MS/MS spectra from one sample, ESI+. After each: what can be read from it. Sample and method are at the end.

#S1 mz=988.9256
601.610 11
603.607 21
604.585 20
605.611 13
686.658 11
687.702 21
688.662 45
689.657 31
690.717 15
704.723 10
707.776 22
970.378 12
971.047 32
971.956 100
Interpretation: Tentative composition C63H122NO6+. tR 72.4 min.

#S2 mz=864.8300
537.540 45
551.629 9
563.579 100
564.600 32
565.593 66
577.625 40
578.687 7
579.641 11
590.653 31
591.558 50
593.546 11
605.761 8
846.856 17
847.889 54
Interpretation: Tentative composition C55H108NO5+. What was isolated is the M+2 isotope of that ion. tR 72.1 min.

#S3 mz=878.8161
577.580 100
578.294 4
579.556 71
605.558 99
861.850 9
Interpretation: The ion is C55H108NO6+. A better scan would help confirm this. tR 71.8 min.

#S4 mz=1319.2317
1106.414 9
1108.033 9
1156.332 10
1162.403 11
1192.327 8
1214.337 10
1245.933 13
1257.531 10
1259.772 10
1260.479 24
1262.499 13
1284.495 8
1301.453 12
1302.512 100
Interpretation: Tentative composition C90H160NO4+. This ion alone may not settle the call. Some main peaks are unassigned, so the spectrum may be mixed. tR 72.9 min.

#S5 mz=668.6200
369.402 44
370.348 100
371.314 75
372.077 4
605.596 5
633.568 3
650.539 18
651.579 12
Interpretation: Tentative composition C41H82NO5+. A better scan would help confirm this. Some main peaks are unassigned, so the spectrum may be mixed. tR 72.1 min.

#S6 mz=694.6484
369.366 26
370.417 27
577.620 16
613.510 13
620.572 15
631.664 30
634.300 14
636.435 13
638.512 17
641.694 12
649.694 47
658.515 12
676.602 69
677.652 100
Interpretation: Reads as inorganic or metal-containing ion. Estimated probability 0.65. tR 72.2 min.

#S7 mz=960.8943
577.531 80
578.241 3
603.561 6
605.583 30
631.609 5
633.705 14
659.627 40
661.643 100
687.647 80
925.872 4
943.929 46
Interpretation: Tentative composition C61H118NO6+. tR 72.8 min.

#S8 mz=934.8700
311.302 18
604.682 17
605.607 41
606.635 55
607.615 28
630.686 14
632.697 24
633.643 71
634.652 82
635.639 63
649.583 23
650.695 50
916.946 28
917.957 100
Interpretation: Tentative composition C59H114NO6+. What was isolated is the M+2 isotope of that ion. tR 71.7 min.

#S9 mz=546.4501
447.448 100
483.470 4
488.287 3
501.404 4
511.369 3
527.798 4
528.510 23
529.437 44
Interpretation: Tentative composition C34H60NO4+. A better scan would help confirm this. Some main peaks are unassigned, so the spectrum may be mixed. tR 71.9 min.

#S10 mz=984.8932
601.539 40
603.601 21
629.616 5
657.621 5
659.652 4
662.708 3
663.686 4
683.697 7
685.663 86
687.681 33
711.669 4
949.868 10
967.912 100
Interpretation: Tentative composition C63H118NO6+. A better scan would help confirm this. tR 72.4 min.

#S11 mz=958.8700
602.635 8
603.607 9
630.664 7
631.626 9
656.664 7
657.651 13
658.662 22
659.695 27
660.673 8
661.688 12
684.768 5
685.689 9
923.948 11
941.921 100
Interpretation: The ion is C61H114NO6+. What was isolated is the M+2 isotope of that ion. tR 71.9 min.

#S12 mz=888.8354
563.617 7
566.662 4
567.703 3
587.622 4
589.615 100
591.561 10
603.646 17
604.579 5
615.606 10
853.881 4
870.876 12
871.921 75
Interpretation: Tentative composition C57H110NO5+. Estimated probability 0.54. tR 72.1 min.
Peak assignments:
- 615.606: C42H79O2+
- 603.646: C42H83O+

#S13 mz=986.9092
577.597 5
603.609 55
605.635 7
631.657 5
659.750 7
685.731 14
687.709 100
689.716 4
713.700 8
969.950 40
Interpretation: Tentative composition C63H120NO6+. tR 72.9 min.

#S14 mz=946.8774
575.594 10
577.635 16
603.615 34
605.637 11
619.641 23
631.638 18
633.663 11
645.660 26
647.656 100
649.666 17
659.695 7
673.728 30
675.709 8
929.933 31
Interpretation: Tentative composition C60H116NO6+. tR 72.7 min.

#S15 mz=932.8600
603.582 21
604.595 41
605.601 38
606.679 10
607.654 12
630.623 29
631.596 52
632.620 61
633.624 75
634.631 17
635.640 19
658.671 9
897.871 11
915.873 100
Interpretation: Tentative composition C59H114NO6+. tR 71.8 min.

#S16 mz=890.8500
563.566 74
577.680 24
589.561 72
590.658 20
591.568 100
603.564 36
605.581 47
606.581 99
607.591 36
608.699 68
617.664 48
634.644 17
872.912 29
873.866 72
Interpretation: Tentative composition C57H112NO5+. tR 72.3 min.

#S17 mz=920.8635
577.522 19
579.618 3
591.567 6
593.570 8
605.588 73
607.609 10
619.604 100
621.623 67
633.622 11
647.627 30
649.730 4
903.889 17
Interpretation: C58H114NO6+; most likely C58H110O6 as [M+NH4]+. No structure assigned. Estimated probability 0.90. tR 72.6 min.
Peak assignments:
- 619.604: C41H79O3+
- 605.588: C40H77O3+
- 577.522: C37H69O4+

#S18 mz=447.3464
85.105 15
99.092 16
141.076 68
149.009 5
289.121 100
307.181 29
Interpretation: Tentative composition C28H47O4+. A better scan would help confirm this. Some main peaks are unassigned, so the spectrum may be mixed. tR 72.4 min.

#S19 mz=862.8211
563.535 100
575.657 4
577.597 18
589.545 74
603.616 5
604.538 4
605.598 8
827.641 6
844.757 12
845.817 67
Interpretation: The ion is C55H108NO5+. Estimated probability 0.98. tR 72.1 min.
Peak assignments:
- 589.545: C38H71NO3+•

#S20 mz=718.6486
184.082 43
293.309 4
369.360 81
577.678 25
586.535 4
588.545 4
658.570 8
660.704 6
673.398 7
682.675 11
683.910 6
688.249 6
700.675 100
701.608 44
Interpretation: Tentative composition C49H84NO2+. A better scan would help confirm this. tR 72.4 min.

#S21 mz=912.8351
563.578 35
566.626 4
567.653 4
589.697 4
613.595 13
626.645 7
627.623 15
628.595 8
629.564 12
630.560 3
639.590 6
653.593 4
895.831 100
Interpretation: Tentative composition C59H110NO5+. tR 71.9 min.

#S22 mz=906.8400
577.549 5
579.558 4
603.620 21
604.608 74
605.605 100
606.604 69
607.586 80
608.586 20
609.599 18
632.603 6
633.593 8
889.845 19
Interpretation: The ion is C57H110NO6+. What was isolated is the M+2 isotope of that ion. tR 72.0 min.

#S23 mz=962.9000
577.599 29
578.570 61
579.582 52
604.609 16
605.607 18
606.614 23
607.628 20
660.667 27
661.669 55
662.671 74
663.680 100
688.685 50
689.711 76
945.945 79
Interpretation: Tentative composition C61H118NO6+. What was isolated is the M+2 isotope of that ion. tR 72.9 min.

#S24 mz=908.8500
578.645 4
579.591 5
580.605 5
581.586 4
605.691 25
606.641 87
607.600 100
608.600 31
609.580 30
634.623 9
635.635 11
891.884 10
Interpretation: Tentative composition C57H112NO6+. What was isolated is the M+2 isotope of that ion. Estimated probability 0.68. tR 72.2 min.

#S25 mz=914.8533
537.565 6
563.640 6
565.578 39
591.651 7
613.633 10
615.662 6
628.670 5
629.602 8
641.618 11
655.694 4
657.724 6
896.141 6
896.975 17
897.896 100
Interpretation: Tentative composition C59H112NO5+. A better scan would help confirm this. tR 72.6 min.

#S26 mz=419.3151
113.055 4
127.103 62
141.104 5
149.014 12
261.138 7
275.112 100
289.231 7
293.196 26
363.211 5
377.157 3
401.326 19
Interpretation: The ion is C26H43O4+. A better scan would help confirm this. Some main peaks are unassigned, so the spectrum may be mixed. tR 72.8 min.

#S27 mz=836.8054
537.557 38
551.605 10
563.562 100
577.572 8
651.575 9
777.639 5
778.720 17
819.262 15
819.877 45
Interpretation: Tentative composition C53H106NO5+. A better scan would help confirm this. tR 72.1 min.

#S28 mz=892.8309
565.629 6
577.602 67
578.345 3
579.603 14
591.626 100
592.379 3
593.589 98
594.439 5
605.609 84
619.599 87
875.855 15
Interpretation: Tentative composition C56H110NO6+. tR 71.9 min.

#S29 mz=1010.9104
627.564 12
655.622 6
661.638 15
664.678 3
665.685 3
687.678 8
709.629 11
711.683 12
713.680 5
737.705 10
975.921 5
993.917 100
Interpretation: Tentative composition C65H120NO6+. tR 72.6 min.

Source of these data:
Organism: Mus musculus
Mass spectrometer: LTQ Orbitrap Velos
This injection: time: 4 days; method: lipidomics LC-MS/MS positive mode, LTQ Orbitrap Velos; material: lung
Data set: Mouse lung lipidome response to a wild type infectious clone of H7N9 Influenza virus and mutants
Keywords: omics, lipidomics, H7N9
